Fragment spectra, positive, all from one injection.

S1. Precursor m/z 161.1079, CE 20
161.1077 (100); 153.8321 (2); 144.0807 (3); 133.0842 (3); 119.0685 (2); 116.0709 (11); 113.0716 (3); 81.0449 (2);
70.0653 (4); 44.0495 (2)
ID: Ion C10H13N2+, likely [M+H]+ of C10H12N2; structure open.

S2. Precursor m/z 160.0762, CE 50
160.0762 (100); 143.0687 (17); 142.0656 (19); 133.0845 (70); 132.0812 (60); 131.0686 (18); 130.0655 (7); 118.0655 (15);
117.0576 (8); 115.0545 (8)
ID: Ion C10H10NO+, likely [M+H]+ of C10H9NO; structure open. (p = 0.75).
Peaks: 115.0545 = C9H7+ (CH3NO lost); 117.0576 = C8H7N+•; 118.0655 = C8H8N+ (C2H2O lost); 130.0655 = C9H8N+ (CH2O lost); 132.0812 = C9H10N+ (CO lost); 142.0656 = C10H8N+ (H2O lost); 160.0762 = C10H10NO+ precursor

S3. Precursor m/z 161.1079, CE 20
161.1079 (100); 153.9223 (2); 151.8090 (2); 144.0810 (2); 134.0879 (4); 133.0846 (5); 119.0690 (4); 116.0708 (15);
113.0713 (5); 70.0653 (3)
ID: Precursor loses NH3 to 144.0810. Low-mass fragments fit 144.0810 C10H10N+. Formula: undetermined. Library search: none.

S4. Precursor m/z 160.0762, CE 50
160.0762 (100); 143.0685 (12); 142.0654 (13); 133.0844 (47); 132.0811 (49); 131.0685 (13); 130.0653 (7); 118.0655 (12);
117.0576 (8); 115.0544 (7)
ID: Ion C10H10NO+, likely [M+H]+ of C10H9NO; structure open. (p = 0.75).
Peaks: 115.0544 = C9H7+ (CH3NO lost); 117.0576 = C8H7N+•; 118.0655 = C8H8N+ (C2H2O lost); 130.0653 = C9H8N+ (CH2O lost); 132.0811 = C9H10N+ (CO lost); 142.0654 = C10H8N+ (H2O lost); 160.0762 = C10H10NO+ precursor

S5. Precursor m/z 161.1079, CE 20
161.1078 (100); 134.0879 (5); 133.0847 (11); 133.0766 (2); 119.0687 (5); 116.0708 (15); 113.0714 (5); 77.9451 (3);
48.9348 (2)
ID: Precursor loses C2H4 to 133.0766. Low-mass fragments fit 133.0766 C8H9N2+. Formula: undetermined. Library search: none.

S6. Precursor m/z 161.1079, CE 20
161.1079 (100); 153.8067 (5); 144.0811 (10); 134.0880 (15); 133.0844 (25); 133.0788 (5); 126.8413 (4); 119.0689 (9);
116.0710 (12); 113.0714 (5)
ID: Ion C10H13N2+, likely [M+H]+ of C10H12N2; structure open.

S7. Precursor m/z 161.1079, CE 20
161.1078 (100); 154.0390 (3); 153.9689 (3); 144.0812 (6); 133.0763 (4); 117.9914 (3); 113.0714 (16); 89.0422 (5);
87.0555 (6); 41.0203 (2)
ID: Tentative composition C10H13N2+. This scan alone may not settle the call.

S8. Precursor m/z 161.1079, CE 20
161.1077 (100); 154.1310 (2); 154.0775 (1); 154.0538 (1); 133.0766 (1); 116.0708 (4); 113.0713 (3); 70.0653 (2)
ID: Tentative composition C10H13N2+. This scan alone may not settle the call.

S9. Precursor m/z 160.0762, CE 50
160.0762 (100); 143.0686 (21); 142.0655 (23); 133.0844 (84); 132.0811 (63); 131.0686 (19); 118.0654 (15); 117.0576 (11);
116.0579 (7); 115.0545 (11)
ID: Ion C10H10NO+, likely [M+H]+ of C10H9NO; structure open.

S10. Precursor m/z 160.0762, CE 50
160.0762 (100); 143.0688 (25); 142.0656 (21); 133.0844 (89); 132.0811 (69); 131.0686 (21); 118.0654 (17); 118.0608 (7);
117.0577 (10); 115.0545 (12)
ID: Ion C10H10NO+, likely [M+H]+ of C10H9NO; structure open.

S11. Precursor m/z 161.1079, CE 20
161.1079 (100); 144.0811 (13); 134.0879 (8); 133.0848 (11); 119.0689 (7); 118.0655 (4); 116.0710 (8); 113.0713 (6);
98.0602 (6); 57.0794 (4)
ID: Ion C10H13N2+, likely [M+H]+ of C10H12N2; structure open.

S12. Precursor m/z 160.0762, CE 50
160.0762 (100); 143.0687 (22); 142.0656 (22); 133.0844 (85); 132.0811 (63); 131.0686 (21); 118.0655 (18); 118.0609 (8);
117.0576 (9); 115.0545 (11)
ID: Ion C10H10NO+, likely [M+H]+ of C10H9NO; structure open.

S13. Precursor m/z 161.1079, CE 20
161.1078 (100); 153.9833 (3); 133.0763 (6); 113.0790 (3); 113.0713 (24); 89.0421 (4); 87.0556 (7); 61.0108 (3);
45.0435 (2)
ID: Tentative composition C10H13N2+. This scan alone may not settle the call.

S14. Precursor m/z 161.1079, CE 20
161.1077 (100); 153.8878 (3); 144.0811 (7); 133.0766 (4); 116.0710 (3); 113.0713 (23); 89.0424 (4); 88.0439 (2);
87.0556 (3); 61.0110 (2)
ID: Tentative composition C10H13N2+. This scan alone may not settle the call.

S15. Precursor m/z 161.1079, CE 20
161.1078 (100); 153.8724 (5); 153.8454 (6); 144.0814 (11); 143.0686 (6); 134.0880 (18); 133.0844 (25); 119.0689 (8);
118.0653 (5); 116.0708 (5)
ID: Ion C10H13N2+, likely [M+H]+ of C10H12N2; structure open.

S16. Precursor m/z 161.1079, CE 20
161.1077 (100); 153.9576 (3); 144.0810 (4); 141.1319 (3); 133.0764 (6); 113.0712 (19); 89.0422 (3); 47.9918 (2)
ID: Tentative composition C10H13N2+. This scan alone may not settle the call.

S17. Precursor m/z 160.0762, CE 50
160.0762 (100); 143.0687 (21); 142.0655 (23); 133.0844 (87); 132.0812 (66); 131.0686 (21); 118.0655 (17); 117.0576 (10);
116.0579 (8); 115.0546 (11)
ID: Ion C10H10NO+, likely [M+H]+ of C10H9NO; structure open.

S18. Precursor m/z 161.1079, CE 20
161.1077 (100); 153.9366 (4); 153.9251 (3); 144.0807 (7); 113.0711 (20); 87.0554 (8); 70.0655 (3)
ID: Tentative composition C10H13N2+.

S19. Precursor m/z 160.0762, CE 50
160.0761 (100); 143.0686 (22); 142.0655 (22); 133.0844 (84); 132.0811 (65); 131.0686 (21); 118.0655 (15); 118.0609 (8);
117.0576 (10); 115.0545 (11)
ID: Ion C10H10NO+, likely [M+H]+ of C10H9NO; structure open.

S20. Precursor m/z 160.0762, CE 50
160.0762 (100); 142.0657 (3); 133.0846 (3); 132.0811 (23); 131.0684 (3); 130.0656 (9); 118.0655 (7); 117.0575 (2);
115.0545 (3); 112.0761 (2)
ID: Tentatively Indole-3-acetaldehyde, O=CCc1c[nH]c2ccccc12 (C10H9NO, [M+H]+). (p = 0.55).
Possible structures for C10H9NO [M+H]+ (probability): 55% Indole-3-acetaldehyde, O=CCc1c[nH]c2ccccc12; 45% something else
Peaks: 115.0545 = C9H7+ (CH3NO lost); 117.0575 = C8H7N+•; 118.0655 = C8H8N+ (C2H2O lost); 130.0656 = C9H8N+ (CH2O lost); 132.0811 = C9H10N+ (CO lost); 142.0657 = C10H8N+ (H2O lost); 160.0762 = C10H10NO+ precursor

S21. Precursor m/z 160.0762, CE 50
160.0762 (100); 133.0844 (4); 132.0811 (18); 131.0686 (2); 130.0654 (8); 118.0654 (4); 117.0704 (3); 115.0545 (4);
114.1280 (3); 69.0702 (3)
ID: Tentatively Indole-3-acetaldehyde, O=CCc1c[nH]c2ccccc12 (C10H9NO, [M+H]+). (p = 0.54).
Possible structures for C10H9NO [M+H]+ (probability): 54% Indole-3-acetaldehyde, O=CCc1c[nH]c2ccccc12; 46% something else
Peaks: 115.0545 = C9H7+ (CH3NO lost); 117.0704 = C9H9+ (HNCO lost); 118.0654 = C8H8N+ (C2H2O lost); 130.0654 = C9H8N+ (CH2O lost); 132.0811 = C9H10N+ (CO lost); 160.0762 = C10H10NO+ precursor

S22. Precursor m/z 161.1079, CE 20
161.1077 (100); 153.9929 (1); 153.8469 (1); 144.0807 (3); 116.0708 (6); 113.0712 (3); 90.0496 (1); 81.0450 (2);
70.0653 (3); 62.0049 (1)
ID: Tentative composition C10H13N2+. This scan alone may not settle the call.

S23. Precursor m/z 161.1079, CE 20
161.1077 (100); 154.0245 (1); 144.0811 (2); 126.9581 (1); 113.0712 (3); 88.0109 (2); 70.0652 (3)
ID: Tentative composition C10H13N2+.

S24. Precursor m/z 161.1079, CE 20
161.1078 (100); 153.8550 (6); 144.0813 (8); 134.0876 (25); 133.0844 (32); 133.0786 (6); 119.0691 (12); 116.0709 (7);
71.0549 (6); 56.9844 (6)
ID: Ion C10H13N2+, likely [M+H]+ of C10H12N2; structure open.

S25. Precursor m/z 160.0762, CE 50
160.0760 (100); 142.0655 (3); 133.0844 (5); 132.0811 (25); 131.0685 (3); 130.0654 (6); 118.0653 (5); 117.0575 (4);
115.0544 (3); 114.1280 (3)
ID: Tentatively Indole-3-acetaldehyde, O=CCc1c[nH]c2ccccc12 (C10H9NO, [M+H]+). (p = 0.55).
Possible structures for C10H9NO [M+H]+ (probability): 55% Indole-3-acetaldehyde, O=CCc1c[nH]c2ccccc12; 45% something else
Peaks: 115.0544 = C9H7+ (CH3NO lost); 117.0575 = C8H7N+•; 118.0653 = C8H8N+ (C2H2O lost); 130.0654 = C9H8N+ (CH2O lost); 132.0811 = C9H10N+ (CO lost); 142.0655 = C10H8N+ (H2O lost); 160.0760 = C10H10NO+ precursor

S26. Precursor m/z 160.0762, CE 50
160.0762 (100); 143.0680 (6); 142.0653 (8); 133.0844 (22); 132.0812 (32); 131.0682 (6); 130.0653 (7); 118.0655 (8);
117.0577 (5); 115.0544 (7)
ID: Ion C10H10NO+, likely [M+H]+ of C10H9NO; structure open. (p = 0.74).
Peaks: 115.0544 = C9H7+ (CH3NO lost); 117.0577 = C8H7N+•; 118.0655 = C8H8N+ (C2H2O lost); 130.0653 = C9H8N+ (CH2O lost); 132.0812 = C9H10N+ (CO lost); 142.0653 = C10H8N+ (H2O lost); 160.0762 = C10H10NO+ precursor

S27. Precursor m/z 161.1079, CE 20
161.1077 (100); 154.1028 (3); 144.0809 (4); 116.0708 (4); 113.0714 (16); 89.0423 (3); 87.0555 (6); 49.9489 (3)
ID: Tentative composition C10H13N2+. This scan alone may not settle the call.

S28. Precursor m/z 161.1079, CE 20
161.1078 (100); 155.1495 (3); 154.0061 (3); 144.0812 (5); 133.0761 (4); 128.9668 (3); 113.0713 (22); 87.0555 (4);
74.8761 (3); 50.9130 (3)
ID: Tentative composition C10H13N2+. This scan alone may not settle the call.

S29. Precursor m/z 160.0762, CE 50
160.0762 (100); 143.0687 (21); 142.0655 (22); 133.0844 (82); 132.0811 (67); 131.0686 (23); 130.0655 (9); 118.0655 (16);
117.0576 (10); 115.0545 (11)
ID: Ion C10H10NO+, likely [M+H]+ of C10H9NO; structure open. (p = 0.75).
Peaks: 115.0545 = C9H7+ (CH3NO lost); 117.0576 = C8H7N+•; 118.0655 = C8H8N+ (C2H2O lost); 130.0655 = C9H8N+ (CH2O lost); 132.0811 = C9H10N+ (CO lost); 142.0655 = C10H8N+ (H2O lost); 160.0762 = C10H10NO+ precursor

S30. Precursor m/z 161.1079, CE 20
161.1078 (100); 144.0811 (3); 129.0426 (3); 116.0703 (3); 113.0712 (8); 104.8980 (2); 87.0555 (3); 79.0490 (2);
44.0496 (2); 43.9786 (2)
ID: Tentative composition C10H13N2+. This scan alone may not settle the call.

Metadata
Organism or sample type: Bacteroides uniformis
Mass spectrometer: Thermo Orbitrap Exploris 480
Study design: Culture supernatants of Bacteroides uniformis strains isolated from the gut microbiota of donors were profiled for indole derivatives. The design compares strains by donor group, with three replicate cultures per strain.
Strain: strain F5
Medium: tryptic soy broth
Material: culture supernatant
Sample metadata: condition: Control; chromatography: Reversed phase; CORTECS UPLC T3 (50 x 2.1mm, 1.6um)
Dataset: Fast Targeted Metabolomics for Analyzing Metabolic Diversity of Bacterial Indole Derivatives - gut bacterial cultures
